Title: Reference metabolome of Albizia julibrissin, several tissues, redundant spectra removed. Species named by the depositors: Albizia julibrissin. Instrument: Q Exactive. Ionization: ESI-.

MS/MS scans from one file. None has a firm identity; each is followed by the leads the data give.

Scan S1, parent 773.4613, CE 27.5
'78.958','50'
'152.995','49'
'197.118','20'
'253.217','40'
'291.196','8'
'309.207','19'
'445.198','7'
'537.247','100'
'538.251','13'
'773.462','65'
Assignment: Ion formula probably C40H70O12P-.
Assigned peaks: 773.462: precursor | 537.247: C24H42O11P- | 309.207: C18H29O4- | 291.196: C18H27O3- | 253.217: C16H29O2- | 197.118: C11H17O3- | 152.995: C3H6O5P-

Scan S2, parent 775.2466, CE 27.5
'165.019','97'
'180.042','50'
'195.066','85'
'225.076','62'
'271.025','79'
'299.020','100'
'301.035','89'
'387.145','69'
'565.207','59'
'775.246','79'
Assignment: No confident formula. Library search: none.

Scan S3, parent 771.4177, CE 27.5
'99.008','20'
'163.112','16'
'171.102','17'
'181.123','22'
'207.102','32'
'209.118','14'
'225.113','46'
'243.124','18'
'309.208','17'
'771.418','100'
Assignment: A weak lead: MGDG 30:5;O5, C39H64O15, [M-H]-. Estimated probability 0.56.
Assigned peaks: 771.418: precursor | 309.208: C18H29O4- | 243.124: C12H19O5- | 225.113: C12H17O4- | 209.118: C12H17O3- | 207.102: C12H15O3- | 181.123: C11H17O2- | 171.102: C9H15O3- | 163.112: C11H15O-

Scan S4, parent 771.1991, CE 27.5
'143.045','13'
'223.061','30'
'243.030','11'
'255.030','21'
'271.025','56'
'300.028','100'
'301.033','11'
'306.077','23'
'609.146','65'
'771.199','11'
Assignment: Tentatively CC1OC(OCC2OC(Oc3c(-c4ccc(O)c(O)c4)oc4cc(O)cc(O)c4c3=O)C(O)C(O)C2OC2OC(CO)C(O)C(O)C2O)C(O)C(O)C1O or a related isomer (C33H40O21, [M-H]-). Estimated probability 0.52.
Assigned peaks: 771.199: precursor | 609.146: C27H29O16- | 300.028: C15H8O7-• | 243.030: C13H7O5- | 223.061: C11H11O5-

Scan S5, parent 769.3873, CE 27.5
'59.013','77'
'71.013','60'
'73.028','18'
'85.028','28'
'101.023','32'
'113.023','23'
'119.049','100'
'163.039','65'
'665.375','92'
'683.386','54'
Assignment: Precursor loses C3H2O3 to 683.386. No confident formula. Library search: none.

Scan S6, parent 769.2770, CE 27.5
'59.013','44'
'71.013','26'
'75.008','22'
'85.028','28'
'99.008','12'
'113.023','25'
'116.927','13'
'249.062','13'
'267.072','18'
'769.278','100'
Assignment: No confident formula. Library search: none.

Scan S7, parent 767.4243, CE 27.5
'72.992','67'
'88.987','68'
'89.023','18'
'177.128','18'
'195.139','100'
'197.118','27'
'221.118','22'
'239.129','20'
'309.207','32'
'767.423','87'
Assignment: Ion formula probably C40H63O14-. Estimated probability 0.63.
Assigned peaks: 767.423: precursor | 309.207: C18H29O4- | 239.129: C13H19O4- | 221.118: C13H17O3- | 197.118: C11H17O3- | 195.139: C12H19O2- | 177.128: C12H17O-

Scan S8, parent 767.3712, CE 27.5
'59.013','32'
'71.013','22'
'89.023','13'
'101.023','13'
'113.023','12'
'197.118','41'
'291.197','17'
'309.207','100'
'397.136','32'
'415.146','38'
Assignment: Ion formula probably C35H59O18-. Estimated probability 0.56.
Assigned peaks: 415.146: C15H27O13- | 397.136: C15H25O12- | 309.207: C18H29O4- | 291.197: C18H27O3- | 197.118: C11H17O3-

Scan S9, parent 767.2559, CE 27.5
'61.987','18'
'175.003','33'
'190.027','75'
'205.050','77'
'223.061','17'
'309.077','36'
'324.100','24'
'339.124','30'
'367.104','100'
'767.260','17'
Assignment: Ion formula probably C39H43O16-. Estimated probability 0.83.
Assigned peaks: 767.260: precursor | 367.104: C17H19O9- | 339.124: C20H19O5- | 324.100: C19H16O5-• | 309.077: C18H13O5- | 223.061: C11H11O5- | 205.050: C11H9O4- | 190.027: C10H6O4-•

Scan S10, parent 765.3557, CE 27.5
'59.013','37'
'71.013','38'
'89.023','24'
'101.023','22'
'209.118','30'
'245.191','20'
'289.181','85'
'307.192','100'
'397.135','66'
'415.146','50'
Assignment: Ion formula probably C35H57O18-. Estimated probability 0.63.
Assigned peaks: 415.146: C15H27O13- | 397.135: C15H25O12- | 307.192: C18H27O4- | 289.181: C18H25O3- | 245.191: C17H25O- | 209.118: C12H17O3-

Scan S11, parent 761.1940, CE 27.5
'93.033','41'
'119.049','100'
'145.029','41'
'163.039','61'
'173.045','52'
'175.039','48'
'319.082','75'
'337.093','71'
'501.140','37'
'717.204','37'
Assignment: Precursor loses CO2 to 717.204. No confident formula. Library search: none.

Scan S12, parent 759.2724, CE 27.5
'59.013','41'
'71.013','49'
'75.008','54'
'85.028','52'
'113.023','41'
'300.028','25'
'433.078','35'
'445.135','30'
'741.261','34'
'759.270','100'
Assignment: Precursor loses H2O to 741.261. Formula candidates: C35H43N4O15- (score 0.14, explains 88%). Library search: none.

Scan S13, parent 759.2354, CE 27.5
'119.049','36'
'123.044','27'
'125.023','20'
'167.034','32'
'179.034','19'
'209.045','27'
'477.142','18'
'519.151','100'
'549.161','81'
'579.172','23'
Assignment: Precursor loses C6H12O6 to 579.172. No confident formula. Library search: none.

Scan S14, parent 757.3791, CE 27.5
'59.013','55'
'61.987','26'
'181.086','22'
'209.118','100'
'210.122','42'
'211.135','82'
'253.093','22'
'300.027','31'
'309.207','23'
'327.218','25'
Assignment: Ion formula probably C35H62ClO15-. Estimated probability 0.56.
Assigned peaks: 327.218: C18H31O5- | 309.207: C18H29O4- | 300.027: C15H8O7-• | 253.093: C9H17O8- | 211.135: C12H19O3- | 209.118: C12H17O3- | 181.086: C10H13O3-

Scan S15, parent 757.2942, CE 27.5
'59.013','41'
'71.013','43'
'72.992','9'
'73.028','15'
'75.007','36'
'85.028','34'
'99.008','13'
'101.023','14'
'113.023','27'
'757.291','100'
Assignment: No confident formula. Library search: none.

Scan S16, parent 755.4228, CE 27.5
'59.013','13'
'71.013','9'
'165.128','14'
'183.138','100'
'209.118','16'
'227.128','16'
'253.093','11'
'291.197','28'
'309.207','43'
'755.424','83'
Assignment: Ion formula probably C39H63O14-. Estimated probability 0.66.
Assigned peaks: 755.424: precursor | 309.207: C18H29O4- | 291.197: C18H27O3- | 253.093: C9H17O8- | 227.128: C12H19O4- | 209.118: C12H17O3- | 183.138: C11H19O2- | 165.128: C11H17O-

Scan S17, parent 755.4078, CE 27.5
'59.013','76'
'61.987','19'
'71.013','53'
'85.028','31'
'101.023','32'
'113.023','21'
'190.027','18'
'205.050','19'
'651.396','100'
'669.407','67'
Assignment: Precursor loses C3H2O3 to 669.407. No confident formula. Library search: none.

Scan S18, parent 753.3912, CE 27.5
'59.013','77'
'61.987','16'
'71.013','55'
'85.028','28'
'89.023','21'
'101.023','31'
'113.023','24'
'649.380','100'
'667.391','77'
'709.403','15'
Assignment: Precursor loses CO2 to 709.403, C3H2O3 to 667.391. No confident formula. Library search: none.

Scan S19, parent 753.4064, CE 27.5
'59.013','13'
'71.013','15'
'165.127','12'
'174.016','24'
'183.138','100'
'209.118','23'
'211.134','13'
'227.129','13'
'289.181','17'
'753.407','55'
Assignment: C39H61O14-; most likely C39H62O14 as [M-H]-. No structure assigned. Estimated probability 0.74.
Assigned peaks: 753.407: precursor | 289.181: C18H25O3- | 227.129: C12H19O4- | 211.134: C12H19O3- | 209.118: C12H17O3- | 183.138: C11H19O2- | 174.016: C6H6O6-•

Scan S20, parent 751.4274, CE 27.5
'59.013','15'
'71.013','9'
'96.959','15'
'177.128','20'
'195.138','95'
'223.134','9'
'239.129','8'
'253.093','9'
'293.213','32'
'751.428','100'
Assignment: Ion formula probably C40H63O13-. Estimated probability 0.63.
Assigned peaks: 751.428: precursor | 293.213: C18H29O3- | 253.093: C9H17O8- | 239.129: C13H19O4- | 223.134: C13H19O3- | 195.138: C12H19O2-

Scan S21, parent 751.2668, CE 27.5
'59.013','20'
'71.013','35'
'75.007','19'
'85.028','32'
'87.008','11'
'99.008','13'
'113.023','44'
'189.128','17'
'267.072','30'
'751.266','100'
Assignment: No confident formula. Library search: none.

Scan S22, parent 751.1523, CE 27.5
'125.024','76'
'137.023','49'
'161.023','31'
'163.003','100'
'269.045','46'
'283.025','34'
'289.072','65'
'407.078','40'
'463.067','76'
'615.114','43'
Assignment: Ion formula probably C36H31O18-. Estimated probability 0.76.
Assigned peaks: 615.114: C32H23O13- | 463.067: C24H15O10- | 407.078: C22H15O8- | 289.072: C15H13O6- | 269.045: C15H9O5- | 125.024: C6H5O3-

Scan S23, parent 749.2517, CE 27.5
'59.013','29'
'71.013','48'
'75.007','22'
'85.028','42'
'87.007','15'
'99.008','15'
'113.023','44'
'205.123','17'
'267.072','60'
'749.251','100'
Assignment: No confident formula. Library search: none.

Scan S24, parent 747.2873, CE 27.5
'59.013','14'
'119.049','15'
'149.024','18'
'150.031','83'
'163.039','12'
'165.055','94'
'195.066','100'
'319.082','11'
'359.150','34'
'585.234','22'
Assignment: Precursor loses C6H10O5 to 585.234. Fragments with one fitting formula: 150.031 C6H4N3O2-. No confident formula. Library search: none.

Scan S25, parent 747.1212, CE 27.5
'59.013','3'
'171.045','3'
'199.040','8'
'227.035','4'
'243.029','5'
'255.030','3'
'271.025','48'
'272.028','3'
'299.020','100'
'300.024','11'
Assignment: Ion formula probably C36H27O18-. Estimated probability 0.61.
Assigned peaks: 243.029: C13H7O5- | 199.040: C12H7O3-

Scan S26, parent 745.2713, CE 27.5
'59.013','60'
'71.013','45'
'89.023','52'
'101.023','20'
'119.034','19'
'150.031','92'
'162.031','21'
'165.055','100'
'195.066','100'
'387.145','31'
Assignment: Ion formula probably C37H45O16-. The call may need more than this one scan. Estimated probability 0.68.
Assigned peaks: 387.145: C21H23O7- | 195.066: C10H11O4- | 165.055: C9H9O3- | 162.031: C9H6O3-•

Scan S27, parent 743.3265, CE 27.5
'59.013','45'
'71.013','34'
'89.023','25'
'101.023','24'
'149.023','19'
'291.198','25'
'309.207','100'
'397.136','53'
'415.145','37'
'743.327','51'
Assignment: No confident formula. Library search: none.

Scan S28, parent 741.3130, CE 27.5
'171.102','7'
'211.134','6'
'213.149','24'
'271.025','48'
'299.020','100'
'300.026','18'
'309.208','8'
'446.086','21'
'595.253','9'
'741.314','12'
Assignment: Ion formula probably C39H49O14-. Estimated probability 0.59.
Assigned peaks: 741.314: precursor | 446.086: C21H18O11-• | 309.208: C18H29O4- | 213.149: C12H21O3- | 211.134: C12H19O3- | 171.102: C9H15O3-

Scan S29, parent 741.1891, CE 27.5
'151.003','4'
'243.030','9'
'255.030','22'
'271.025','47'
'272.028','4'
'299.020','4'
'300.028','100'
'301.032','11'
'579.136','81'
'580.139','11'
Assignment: Tentatively CC1OC(OCC2OC(Oc3c(-c4ccc(O)c(O)c4)oc4cc(O)cc(O)c4c3=O)C(OC3OCC(O)(CO)C3O)C(O)C2O)C(O)C(O)C1O or a related isomer (C32H38O20, [M-H]-). Estimated probability 0.52.
Assigned peaks: 579.136: C26H27O15- | 300.028: C15H8O7-• | 243.030: C13H7O5-
Structure candidates for C32H38O20 [M-H]-, most likely first: CC1OC(OCC2OC(Oc3c(-c4ccc(O)c(O)c4)oc4cc(O)cc(O)c4c3=O)C(OC3OCC(O)(CO)C3O)C(O)C2O)C(O)C(O)C1O, p=0.20 | Helicianeoide B, CC1OC(Oc2c(-c3ccc(O)c(O)c3)oc3cc(O)cc(O)c3c2=O)C(OC2OC(COC3OCC(O)C(O)C3O)C(O)C(O)C2O)C(O)C1O, p=0.05 | quercetin 3-(2G-xylosylrutinoside), CC1OC(OCC2OC(Oc3c(-c4ccc(O)c(O)c4)oc4cc(O)cc(O)c4c3=O)C(OC3OCC(O)C(O)C3O)C(O)C2O)C(O)C(O)C1O, p=0.05 | none of these, p=0.70

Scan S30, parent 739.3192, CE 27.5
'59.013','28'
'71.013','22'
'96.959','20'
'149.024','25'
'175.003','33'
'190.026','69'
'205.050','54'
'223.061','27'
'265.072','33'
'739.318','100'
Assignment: Ion formula probably C36H51O16-. Estimated probability 0.80.
Assigned peaks: 739.318: precursor | 265.072: C13H13O6- | 223.061: C11H11O5- | 205.050: C11H9O4- | 190.026: C10H6O4-• | 149.024: C8H5O3-
